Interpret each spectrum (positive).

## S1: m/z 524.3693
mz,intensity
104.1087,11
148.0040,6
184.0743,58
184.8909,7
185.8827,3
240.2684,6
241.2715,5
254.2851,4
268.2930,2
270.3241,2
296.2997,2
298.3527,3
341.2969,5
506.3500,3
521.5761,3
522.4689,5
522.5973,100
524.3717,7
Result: The ion is C26H55NO7P+. A better scan would help confirm this. Much of the strong signal is not assigned to this ion. Retention 8.6 min.

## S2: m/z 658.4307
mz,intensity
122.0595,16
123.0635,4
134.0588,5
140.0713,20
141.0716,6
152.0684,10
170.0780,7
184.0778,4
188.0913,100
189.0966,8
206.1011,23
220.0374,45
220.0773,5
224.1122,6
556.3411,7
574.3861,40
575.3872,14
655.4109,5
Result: Best ion formula, uncertain: C38H60NO8+. Estimated probability 0.54. Retention 6.8 min.
Peaks: m/z 122.0595 C7H8NO+ | m/z 134.0588 C8H8NO+ | m/z 140.0713 C7H10NO2+ | m/z 152.0684 C8H10NO2+ | m/z 188.0913 C8H14NO4+ | m/z 206.1011 C8H16NO5+ | m/z 224.1122 C8H18NO6+ | m/z 556.3411 C36H46NO4+ | m/z 574.3861 C37H52NO4+ loss of CH8O4

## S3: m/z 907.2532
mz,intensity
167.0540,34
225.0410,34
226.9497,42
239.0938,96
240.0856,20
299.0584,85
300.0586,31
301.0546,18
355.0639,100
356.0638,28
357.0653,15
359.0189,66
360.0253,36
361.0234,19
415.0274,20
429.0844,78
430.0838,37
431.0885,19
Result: Likely siloxane background ion. Estimated probability 0.95. Retention 11.0 min.

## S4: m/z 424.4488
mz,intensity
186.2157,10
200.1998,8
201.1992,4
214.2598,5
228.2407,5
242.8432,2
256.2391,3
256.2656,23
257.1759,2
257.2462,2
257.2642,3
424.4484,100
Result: Best ion formula, uncertain: C28H58NO+. Retention 9.5 min.

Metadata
Source given for the study: animalia
Acquired on: maXis
Preparation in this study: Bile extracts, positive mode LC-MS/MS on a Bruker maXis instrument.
Method: positive mode LC-MS/MS, maXis
Material: bile
Title: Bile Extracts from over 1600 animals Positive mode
